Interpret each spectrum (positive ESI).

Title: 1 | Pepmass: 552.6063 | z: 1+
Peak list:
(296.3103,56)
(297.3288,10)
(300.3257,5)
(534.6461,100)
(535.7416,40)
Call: Ion formula probably C37H78NO+. RT 26.3 min.

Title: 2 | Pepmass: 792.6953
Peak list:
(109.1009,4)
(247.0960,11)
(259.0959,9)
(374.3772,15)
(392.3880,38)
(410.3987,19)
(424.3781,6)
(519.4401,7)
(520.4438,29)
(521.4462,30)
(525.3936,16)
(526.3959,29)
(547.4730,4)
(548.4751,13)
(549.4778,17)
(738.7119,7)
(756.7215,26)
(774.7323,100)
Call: Ion formula probably C49H92NO6+. What was isolated is the M+2 isotope of that ion. RT 26.3 min.

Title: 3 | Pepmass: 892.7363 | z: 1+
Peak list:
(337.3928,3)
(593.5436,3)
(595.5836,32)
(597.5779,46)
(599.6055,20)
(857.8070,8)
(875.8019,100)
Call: Ion formula probably C57H98NO6+. Some main peaks are unassigned, so the spectrum may be mixed. RT 26.3 min.

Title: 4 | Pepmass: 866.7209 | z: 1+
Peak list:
(267.2660,3)
(285.1811,5)
(311.2435,6)
(547.5455,100) C37H71O2+
(567.5089,11)
(569.5220,6)
(571.5253,37)
(573.5370,13) C42H69+
(575.5729,3)
(593.5150,6)
(595.5031,38)
(597.5219,3)
(599.5856,7)
(831.7955,9)
(849.7607,100)
Call: Ion formula probably C55H96NO6+. RT 26.3 min.

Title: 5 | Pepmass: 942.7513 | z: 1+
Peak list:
(269.2884,3)
(287.2310,3)
(335.2692,7)
(337.2962,5)
(597.6345,3)
(619.5703,3)
(621.5817,100) C40H77O4+
(623.5651,31) C42H73NO2+•
(645.5693,4)
(647.5988,9)
(907.9236,5)
(924.2872,2)
(925.1949,8)
(925.8173,47)
Call: Ion formula probably C61H100NO6+. This scan alone may not settle the call. Estimated probability 0.72. RT 26.3 min.

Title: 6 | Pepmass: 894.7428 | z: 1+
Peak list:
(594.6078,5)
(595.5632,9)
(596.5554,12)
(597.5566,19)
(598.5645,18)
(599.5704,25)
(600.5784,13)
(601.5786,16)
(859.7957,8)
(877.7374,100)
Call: Ion formula probably C57H98NO6+. What was isolated is the M+2 isotope of that ion. RT 26.3 min.

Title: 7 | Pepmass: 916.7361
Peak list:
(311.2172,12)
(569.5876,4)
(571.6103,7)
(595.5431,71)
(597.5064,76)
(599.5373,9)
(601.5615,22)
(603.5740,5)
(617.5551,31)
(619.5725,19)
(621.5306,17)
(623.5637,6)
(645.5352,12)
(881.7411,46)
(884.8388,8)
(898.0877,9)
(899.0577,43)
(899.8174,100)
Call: Ion formula probably C59H98NO6+. RT 26.4 min.

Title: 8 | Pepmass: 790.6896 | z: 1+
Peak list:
(491.5299,2)
(493.5376,4)
(519.4630,100)
(521.4912,20) C34H65O3+
(533.4728,11)
(535.5081,2)
(545.4995,26)
(547.4731,71) C35H63O4+
(561.5017,2)
(575.5757,3)
(755.8081,4)
(772.7807,7)
(773.7125,38)
Call: Ion formula probably C49H92NO6+. Estimated probability 0.73. RT 26.4 min.

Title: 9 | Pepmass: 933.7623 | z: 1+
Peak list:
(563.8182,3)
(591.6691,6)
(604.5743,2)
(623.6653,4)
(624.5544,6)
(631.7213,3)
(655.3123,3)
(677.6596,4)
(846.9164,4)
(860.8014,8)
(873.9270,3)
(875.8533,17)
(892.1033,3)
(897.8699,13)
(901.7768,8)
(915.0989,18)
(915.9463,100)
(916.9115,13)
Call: Ion formula probably C59H101N2O6+. Another ion of the same compound would help confirm this. Some main peaks are unassigned, so the spectrum may be mixed. RT 26.4 min.

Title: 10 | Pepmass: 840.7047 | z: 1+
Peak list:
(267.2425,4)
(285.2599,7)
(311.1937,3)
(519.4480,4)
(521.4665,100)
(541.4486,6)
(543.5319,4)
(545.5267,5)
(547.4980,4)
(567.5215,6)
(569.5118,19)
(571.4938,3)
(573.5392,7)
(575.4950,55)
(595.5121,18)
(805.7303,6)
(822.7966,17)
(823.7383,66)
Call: Ion formula probably C53H94NO6+. RT 26.4 min.

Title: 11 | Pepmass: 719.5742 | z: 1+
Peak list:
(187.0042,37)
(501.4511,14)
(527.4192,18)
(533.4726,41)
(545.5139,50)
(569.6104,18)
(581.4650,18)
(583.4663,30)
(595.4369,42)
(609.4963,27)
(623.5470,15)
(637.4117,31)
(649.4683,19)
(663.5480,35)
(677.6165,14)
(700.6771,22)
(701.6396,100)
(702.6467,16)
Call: The ion is C51H75O2+. This scan alone may not settle the call. Some main peaks are unassigned, so the spectrum may be mixed. RT 26.4 min.

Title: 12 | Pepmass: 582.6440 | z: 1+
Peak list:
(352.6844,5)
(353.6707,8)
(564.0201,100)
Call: Likely inorganic or metal-containing ion. This scan alone may not settle the call. Estimated probability 0.78. RT 26.4 min.

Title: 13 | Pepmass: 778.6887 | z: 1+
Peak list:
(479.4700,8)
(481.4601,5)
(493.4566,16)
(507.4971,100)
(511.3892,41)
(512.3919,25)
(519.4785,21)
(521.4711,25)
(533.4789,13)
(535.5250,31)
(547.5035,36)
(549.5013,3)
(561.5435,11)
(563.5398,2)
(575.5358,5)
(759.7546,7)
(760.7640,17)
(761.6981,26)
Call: Ion formula probably C48H92NO6+. This scan alone may not settle the call. RT 26.5 min.

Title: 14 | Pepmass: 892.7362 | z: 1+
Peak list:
(241.1440,3)
(259.1496,4)
(337.2515,2)
(339.2630,7)
(519.5128,2)
(571.5131,3)
(573.5914,6)
(593.4747,30) C36H65O6+
(595.5284,14) C37H71O5+
(597.5194,50) C40H69O3+
(599.5383,58) C40H71O3+
(601.5331,6) C43H69O+
(621.5961,2)
(857.7694,10)
(875.7748,100)
(876.6613,3)
Call: Ion formula probably C57H98NO6+. Estimated probability 0.77. RT 26.5 min.

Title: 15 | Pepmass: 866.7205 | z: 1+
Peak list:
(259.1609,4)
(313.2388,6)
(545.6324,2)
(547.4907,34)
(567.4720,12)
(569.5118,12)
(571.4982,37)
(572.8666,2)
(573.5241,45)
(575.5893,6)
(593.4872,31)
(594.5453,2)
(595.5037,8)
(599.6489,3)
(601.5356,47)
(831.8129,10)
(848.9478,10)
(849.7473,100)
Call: Ion formula probably C55H96NO6+. RT 26.5 min.

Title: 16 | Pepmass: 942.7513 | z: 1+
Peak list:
(267.2016,4)
(269.2440,2)
(285.1859,4)
(335.2080,4)
(337.2933,2)
(339.2835,12)
(361.2950,3)
(595.5413,3)
(597.4706,5)
(621.5382,55) C46H69+
(623.5349,100) C42H71O3+
(625.6243,4)
(643.6454,7)
(645.5803,3)
(647.5874,10)
(907.7847,5)
(925.2072,10)
(925.8122,48)
Call: Ion formula probably C61H100NO6+. Estimated probability 0.57. RT 26.5 min.

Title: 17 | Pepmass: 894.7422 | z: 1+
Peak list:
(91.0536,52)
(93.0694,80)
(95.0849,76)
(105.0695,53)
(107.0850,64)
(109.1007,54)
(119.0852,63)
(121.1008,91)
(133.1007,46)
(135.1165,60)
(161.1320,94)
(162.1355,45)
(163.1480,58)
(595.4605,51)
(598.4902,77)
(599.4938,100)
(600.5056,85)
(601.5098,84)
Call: Ion formula probably C57H98NO6+. What was isolated is the M+2 isotope of that ion. Estimated probability 0.72. RT 26.5 min.

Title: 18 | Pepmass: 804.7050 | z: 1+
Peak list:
(507.5472,2)
(519.5195,6)
(533.5179,100)
(545.5097,2)
(547.5155,56)
(561.5063,7) C33H69O6+
(573.6115,3)
(786.9833,6)
(787.7554,25)
Call: Ion formula probably C50H94NO6+. Class: Glycerolipids. This scan alone may not settle the call. Estimated probability 0.75. RT 26.5 min.

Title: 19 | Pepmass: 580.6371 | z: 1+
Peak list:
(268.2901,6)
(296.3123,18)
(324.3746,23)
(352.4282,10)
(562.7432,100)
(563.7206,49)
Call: Likely inorganic or metal-containing ion. This scan alone may not settle the call. Estimated probability 0.78. RT 26.5 min.

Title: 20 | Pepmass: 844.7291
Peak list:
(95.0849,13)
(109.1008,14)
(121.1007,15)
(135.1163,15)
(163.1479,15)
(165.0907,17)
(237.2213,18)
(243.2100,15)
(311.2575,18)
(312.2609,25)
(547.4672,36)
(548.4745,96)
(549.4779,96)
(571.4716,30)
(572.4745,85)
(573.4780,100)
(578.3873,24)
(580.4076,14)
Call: Ion formula probably C53H96NO6+. What was isolated is the M+2 isotope of that ion. RT 26.5 min.

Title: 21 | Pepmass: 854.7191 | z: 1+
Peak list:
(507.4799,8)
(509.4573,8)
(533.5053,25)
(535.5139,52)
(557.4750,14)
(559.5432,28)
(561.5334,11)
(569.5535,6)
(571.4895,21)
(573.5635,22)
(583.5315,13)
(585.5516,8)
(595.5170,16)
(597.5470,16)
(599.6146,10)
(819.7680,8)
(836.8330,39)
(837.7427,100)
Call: Ion formula probably C54H96NO6+. RT 26.6 min.

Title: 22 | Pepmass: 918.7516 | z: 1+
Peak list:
(267.1582,2)
(285.1647,4)
(287.2076,2)
(337.2767,6)
(573.4223,3)
(591.5550,4)
(595.5222,4)
(597.5466,69)
(599.5420,79) C43H69N+•
(601.5340,4)
(619.5078,10) C42H67O3+
(621.5057,29) C38H69O6+
(623.5565,25)
(625.5596,15)
(647.6087,3)
(883.7997,9)
(901.1344,10)
(901.7901,100)
Call: Ion formula probably C59H100NO6+. Estimated probability 0.82. RT 26.6 min.

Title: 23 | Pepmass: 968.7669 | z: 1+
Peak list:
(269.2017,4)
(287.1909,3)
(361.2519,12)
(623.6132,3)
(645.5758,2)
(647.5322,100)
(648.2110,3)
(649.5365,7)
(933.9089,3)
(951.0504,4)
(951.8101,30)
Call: The ion is C63H102NO6+. This scan alone may not settle the call. RT 26.6 min.

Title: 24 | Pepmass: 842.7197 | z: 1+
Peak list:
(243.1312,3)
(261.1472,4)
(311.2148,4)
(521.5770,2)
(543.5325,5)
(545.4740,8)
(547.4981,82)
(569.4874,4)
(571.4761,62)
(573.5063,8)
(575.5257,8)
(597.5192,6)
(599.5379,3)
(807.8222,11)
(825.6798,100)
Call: Ion formula probably C53H96NO6+. RT 26.6 min.

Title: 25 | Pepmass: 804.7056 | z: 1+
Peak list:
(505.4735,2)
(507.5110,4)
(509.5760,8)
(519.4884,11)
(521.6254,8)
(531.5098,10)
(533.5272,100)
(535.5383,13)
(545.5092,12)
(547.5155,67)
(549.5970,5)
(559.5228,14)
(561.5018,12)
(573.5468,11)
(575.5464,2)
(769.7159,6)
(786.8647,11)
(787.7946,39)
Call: Ion formula probably C50H94NO6+. RT 26.7 min.

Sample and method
Source given for the study: soil microbial community
MS platform: LTQ Orbitrap Velos Pro
Sample metadata: treatment: rewetting with water to 19% gravimetric water; material: arid grassland soil; method: LC-MS/MS positive mode, reversed-phase lipidomics; time: 180 min after wet-up
Data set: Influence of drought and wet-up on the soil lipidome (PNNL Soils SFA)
Tags: soil lipidomics, drought, wet-up
MassIVE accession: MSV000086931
